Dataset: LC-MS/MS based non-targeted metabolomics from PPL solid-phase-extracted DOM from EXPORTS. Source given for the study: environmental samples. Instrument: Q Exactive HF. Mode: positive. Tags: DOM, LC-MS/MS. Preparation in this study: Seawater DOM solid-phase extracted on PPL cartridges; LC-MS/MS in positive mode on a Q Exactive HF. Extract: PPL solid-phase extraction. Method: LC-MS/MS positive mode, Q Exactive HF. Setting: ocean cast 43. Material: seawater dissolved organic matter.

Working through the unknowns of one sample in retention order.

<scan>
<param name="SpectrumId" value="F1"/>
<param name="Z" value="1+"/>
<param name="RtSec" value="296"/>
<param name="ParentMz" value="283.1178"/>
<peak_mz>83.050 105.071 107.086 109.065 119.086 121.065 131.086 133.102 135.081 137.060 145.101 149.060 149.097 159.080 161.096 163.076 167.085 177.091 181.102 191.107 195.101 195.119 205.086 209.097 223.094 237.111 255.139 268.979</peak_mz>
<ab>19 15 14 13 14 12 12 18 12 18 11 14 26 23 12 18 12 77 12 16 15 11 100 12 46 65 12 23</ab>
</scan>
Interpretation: C14H19O6+; most likely C14H18O6 as [M+H]+. No structure assigned. Confidence 0.81.
Annotated peaks: 83.050 C5H7O+ | 105.071 C8H9+ | 107.086 C8H11+ | 109.065 C7H9O+ | 119.086 C9H11+ | 121.065 C8H9O+ | 131.086 C10H11+ | 133.102 C10H13+ | 135.081 C9H11O+ | 137.060 C8H9O2+ | 145.101 C11H13+ | 149.060 C9H9O2+ | 149.097 C10H13O+ | 159.080 C11H11O+ | 161.096 C11H13O+ | 163.076 C10H11O2+ | 167.085 C13H11+ | 177.091 C11H13O2+ | 191.107 C12H15O2+ (loss of C2H4O4) | 195.101 C11H15O3+ (loss of C3H4O3) | 205.086 C12H13O3+ (loss of C2H6O3)

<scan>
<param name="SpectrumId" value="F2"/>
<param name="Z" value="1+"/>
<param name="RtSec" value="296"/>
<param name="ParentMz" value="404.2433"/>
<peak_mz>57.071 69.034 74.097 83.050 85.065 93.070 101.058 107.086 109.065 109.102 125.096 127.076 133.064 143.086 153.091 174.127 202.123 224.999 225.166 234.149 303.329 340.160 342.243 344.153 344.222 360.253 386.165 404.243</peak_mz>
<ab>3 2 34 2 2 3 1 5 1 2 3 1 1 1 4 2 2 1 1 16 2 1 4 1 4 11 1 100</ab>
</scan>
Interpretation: Best ion formula, uncertain: C23H34NO5+. Confidence 0.86.
Annotated peaks: 57.071 C4H9+ | 69.034 C4H5O+ | 74.097 C4H12N+ | 83.050 C5H7O+ | 85.065 C5H9O+ | 93.070 C7H9+ | 107.086 C8H11+ | 109.065 C7H9O+ | 109.102 C8H13+ | 125.096 C8H13O+ | 153.091 C9H13O2+ | 202.123 C13H16NO+ | 234.149 C14H20NO2+ | 344.222 C21H30NO3+ (loss of C2H4O2) | 404.243 C23H34NO5+ precursor

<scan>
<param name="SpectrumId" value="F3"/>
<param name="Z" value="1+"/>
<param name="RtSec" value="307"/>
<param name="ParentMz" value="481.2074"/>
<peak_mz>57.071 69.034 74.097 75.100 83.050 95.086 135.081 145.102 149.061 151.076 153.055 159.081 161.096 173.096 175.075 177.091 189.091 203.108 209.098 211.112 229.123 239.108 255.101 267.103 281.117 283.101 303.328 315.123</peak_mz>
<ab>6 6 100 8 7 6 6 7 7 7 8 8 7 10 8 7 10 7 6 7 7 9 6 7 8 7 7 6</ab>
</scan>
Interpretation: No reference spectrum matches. No confident formula. Small ions: 173.096 C12H13O+, 153.055 C8H9O3+, 151.076 C9H11O2+, 145.102 C11H13+, 135.081 C9H11O+, 95.086 C7H11+, 83.050 C5H7O+, 74.097 C4H12N+, 69.034 C4H5O+.

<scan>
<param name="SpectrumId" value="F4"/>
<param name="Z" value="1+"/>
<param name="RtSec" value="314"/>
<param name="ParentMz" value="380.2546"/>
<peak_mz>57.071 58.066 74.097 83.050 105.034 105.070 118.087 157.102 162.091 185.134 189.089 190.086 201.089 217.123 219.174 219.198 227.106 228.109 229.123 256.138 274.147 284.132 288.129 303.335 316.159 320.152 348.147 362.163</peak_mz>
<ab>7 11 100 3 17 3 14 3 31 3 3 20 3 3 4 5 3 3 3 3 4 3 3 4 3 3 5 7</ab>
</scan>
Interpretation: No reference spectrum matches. No confident formula. Small ions: 118.087 C5H12NO2+, 74.097 C4H12N+.

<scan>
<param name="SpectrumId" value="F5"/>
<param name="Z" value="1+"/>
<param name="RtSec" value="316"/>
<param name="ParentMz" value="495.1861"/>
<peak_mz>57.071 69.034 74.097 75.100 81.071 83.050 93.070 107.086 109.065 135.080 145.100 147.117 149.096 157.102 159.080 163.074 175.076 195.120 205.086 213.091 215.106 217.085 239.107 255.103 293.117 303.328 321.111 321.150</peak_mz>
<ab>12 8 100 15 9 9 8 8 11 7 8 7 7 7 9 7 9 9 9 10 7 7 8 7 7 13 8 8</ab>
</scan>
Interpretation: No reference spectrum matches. No confident formula. Small ions: 149.096 C10H13O+, 109.065 C7H9O+, 107.086 C8H11+, 93.070 C7H9+, 83.050 C5H7O+, 81.071 C6H9+, 74.097 C4H12N+, 69.034 C4H5O+.

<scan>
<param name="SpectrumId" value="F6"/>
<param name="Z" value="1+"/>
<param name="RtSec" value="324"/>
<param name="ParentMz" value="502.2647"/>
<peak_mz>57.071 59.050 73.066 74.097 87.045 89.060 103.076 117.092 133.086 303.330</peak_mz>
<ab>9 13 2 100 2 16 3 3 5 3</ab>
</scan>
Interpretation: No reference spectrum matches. Tentative formulas, best first: C24H40NO10+ (62% of fragment height). Under C24H40NO10+: peaks explained: 133.086 C6H13O3+, 89.060 C4H9O2+, 59.050 C3H7O+, 57.071 C4H9+.

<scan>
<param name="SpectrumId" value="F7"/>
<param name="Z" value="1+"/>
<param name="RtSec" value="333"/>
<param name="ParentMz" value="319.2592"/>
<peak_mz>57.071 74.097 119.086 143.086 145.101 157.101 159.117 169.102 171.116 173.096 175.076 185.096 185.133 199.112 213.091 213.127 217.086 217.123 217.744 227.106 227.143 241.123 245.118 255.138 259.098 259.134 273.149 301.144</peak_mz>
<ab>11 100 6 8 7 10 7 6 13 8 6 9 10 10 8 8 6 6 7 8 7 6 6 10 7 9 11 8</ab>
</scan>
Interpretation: Best ion formula, uncertain: C16H35N2O4+. Confidence 0.56.
Annotated peaks: 57.071 C4H9+ | 74.097 C4H12N+ | 119.086 C9H11+ | 143.086 C11H11+ | 145.101 C11H13+ | 157.101 C12H13+ | 159.117 C12H15+ | 169.102 C13H13+ | 171.116 C13H15+ | 173.096 C12H13O+

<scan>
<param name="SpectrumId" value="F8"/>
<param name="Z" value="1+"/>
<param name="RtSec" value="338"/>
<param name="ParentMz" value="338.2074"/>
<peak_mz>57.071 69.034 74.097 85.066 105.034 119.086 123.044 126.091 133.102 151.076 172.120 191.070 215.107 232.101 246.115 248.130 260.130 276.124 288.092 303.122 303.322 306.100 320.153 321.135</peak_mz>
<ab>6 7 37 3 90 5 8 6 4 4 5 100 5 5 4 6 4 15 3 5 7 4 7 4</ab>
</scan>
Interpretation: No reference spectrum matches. No confident formula. Small ions: 126.091 C7H12NO+, 123.044 C7H7O2+, 119.086 C9H11+, 74.097 C4H12N+, 69.034 C4H5O+.

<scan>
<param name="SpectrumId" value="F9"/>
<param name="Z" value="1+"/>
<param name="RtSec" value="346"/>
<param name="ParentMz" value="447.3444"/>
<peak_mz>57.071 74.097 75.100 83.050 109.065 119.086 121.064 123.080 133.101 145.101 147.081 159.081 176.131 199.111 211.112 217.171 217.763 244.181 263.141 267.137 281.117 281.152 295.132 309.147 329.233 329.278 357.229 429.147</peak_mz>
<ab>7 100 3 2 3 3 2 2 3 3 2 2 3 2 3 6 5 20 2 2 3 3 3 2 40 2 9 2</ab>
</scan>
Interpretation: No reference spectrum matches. No confident formula. Small ions: 74.097 C4H12N+, 57.071 C4H9+.

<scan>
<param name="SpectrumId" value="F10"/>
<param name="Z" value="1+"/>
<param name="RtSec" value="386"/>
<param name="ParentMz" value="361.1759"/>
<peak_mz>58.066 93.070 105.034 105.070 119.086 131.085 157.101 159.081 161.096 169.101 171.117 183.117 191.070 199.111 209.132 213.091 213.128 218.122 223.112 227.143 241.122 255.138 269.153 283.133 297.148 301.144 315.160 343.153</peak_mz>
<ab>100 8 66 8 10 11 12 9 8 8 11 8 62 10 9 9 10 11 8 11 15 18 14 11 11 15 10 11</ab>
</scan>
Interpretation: Best ion formula, uncertain: C19H25N2O5+. This spectrum alone may not be enough to confirm it. Confidence 0.69.
Annotated peaks: 58.066 C3H8N+ | 93.070 C7H9+ | 105.034 C7H5O+ | 105.070 C8H9+ | 119.086 C9H11+ | 131.085 C10H11+ | 157.101 C12H13+ | 159.081 C11H11O+ | 161.096 C11H13O+ | 169.101 C13H13+ | 171.117 C13H15+ | 183.117 C14H15+ | 191.070 C11H11O3+ | 199.111 C14H15O+ | 209.132 C16H17+ | 213.128 C15H17O+ | 223.112 C16H15O+ | 255.138 C17H19O2+ | 301.144 C18H21O4+ (loss of CH4N2O)

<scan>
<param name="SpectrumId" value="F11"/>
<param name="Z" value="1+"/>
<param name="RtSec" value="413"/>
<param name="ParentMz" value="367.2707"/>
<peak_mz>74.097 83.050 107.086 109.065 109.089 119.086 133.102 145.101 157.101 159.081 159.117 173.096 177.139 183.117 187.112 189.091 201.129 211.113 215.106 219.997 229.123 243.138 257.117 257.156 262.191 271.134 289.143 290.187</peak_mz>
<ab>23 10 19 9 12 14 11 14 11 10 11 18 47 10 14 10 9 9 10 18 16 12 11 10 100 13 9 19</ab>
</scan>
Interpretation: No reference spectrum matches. No confident formula. Small ions: 173.096 C12H13O+, 159.117 C12H15+, 159.081 C11H11O+, 145.101 C11H13+, 133.102 C10H13+, 119.086 C9H11+, 109.065 C7H9O+, 107.086 C8H11+.

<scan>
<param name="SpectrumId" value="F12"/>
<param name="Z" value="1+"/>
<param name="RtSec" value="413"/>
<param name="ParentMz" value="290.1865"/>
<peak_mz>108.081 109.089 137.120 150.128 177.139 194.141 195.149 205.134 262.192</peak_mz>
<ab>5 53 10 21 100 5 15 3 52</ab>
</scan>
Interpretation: Best ion formula, uncertain: C16H24N3O2+. Confidence 0.81.
Annotated peaks: 108.081 C7H10N+ | 150.128 C10H16N+ | 177.139 C11H17N2+ | 195.149 C11H19N2O+ (loss of C5H5NO) | 262.192 C15H24N3O+ (loss of CO)

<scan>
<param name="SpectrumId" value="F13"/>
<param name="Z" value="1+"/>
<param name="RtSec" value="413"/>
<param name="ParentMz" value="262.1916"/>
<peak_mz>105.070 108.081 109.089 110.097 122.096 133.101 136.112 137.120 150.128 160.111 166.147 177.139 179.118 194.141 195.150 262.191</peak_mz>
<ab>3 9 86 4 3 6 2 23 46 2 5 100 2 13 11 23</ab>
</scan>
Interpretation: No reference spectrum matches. Tentative formulas, best first: C15H24N3O+ (89% of fragment height). If right, neutral C15H23N3O, [M+H]+. Under C15H24N3O+: peaks explained: 195.150 C11H19N2O+, 177.139 C11H17N2+, 150.128 C10H16N+, 133.101 C10H13+, 108.081 C7H10N+.

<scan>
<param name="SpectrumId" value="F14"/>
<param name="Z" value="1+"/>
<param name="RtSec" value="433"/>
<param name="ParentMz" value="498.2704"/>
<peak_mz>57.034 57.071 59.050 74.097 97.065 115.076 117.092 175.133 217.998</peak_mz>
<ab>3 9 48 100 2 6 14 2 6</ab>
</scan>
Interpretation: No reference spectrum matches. No confident formula. Small ions: 117.092 C6H13O2+, 115.076 C6H11O2+, 74.097 C4H12N+.

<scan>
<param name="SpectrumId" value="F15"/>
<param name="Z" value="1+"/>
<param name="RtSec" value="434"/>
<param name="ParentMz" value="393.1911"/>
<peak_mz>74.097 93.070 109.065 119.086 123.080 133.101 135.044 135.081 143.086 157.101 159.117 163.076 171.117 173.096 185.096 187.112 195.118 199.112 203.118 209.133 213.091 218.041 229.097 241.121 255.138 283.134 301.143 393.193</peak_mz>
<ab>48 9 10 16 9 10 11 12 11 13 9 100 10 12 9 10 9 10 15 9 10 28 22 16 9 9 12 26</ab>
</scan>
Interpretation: Best ion formula, uncertain: C21H29O7+. Confidence 0.80.
Annotated peaks: 93.070 C7H9+ | 109.065 C7H9O+ | 119.086 C9H11+ | 123.080 C8H11O+ | 133.101 C10H13+ | 135.044 C8H7O2+ | 135.081 C9H11O+ | 143.086 C11H11+ | 157.101 C12H13+ | 159.117 C12H15+ | 163.076 C10H11O2+ | 171.117 C13H15+ | 173.096 C12H13O+ | 185.096 C13H13O+ | 187.112 C13H15O+ | 195.118 C15H15+ | 199.112 C14H15O+ | 209.133 C16H17+ | 213.091 C14H13O2+ | 283.134 C18H19O3+ | 393.193 C21H29O7+ precursor

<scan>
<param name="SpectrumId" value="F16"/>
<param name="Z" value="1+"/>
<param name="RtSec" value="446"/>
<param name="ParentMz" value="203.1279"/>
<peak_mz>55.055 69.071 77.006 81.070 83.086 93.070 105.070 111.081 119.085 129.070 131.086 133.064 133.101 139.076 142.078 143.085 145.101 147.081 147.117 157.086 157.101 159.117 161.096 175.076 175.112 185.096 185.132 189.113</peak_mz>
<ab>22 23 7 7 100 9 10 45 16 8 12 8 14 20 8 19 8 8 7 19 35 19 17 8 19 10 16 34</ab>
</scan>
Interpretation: Best ion formula, uncertain: C10H19O4+. This spectrum alone may not be enough to confirm it. Confidence 0.82.
Annotated peaks: 55.055 C4H7+ | 69.071 C5H9+ | 81.070 C6H9+ | 83.086 C6H11+ | 93.070 C7H9+ | 105.070 C8H9+ (loss of C2H10O4) | 111.081 C7H11O+ (loss of C3H8O3) | 119.085 C9H11+ (loss of CH8O4) | 131.086 C10H11+ (loss of H8O4) | 139.076 C8H11O2+ (loss of C2H8O2) | 157.086 C8H13O3+ (loss of C2H6O) | 189.113 C9H17O4+ (loss of CH2)
Possible structures for C10H18O4 [M+H]+ (probability): 13% 8-ethoxy-8-oxooctanoic acid, CCOC(=O)CCCCCCC(=O)O | 10% Dimethyl suberate, COC(=O)CCCCCCC(=O)OC | 7% Sebacic acid, O=C(O)CCCCCCCCC(=O)O | 6% COC(=O)CCCCCCCC(=O)O | 64% other

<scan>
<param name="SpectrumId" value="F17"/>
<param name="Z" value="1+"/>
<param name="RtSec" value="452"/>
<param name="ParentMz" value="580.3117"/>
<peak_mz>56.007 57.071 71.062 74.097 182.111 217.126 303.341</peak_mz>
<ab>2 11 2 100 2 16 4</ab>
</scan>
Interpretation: Best ion formula, uncertain: C30H46NO10+. Confidence 0.66.
Annotated peaks: 57.071 C4H9+

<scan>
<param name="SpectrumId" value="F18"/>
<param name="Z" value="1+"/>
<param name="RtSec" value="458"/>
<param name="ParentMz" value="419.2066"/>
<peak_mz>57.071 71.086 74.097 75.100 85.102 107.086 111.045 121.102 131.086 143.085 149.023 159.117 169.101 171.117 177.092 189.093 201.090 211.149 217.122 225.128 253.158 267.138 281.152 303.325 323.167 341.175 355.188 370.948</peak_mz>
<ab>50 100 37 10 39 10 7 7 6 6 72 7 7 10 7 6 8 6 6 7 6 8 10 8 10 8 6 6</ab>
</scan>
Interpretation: C23H31O7+; most likely C23H30O7 as [M+H]+. No structure assigned. Confidence 0.71.
Annotated peaks: 57.071 C4H9+ | 71.086 C5H11+ | 85.102 C6H13+ | 107.086 C8H11+ | 111.045 C6H7O2+ | 121.102 C9H13+ | 131.086 C10H11+ | 149.023 C8H5O3+ | 159.117 C12H15+ | 169.101 C13H13+ | 171.117 C13H15+ | 177.092 C11H13O2+ | 211.149 C16H19+ | 225.128 C16H17O+ | 341.175 C21H25O4+ (loss of C2H6O3)

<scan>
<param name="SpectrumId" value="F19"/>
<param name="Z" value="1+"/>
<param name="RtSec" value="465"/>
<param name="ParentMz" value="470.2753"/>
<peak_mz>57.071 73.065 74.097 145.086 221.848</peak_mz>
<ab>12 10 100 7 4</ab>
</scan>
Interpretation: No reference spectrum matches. Tentative formulas, best first: C24H40NO8+ (62% of fragment height). Under C24H40NO8+: assigned ions: 145.086 C7H13O3+, 73.065 C4H9O+, 57.071 C4H9+.
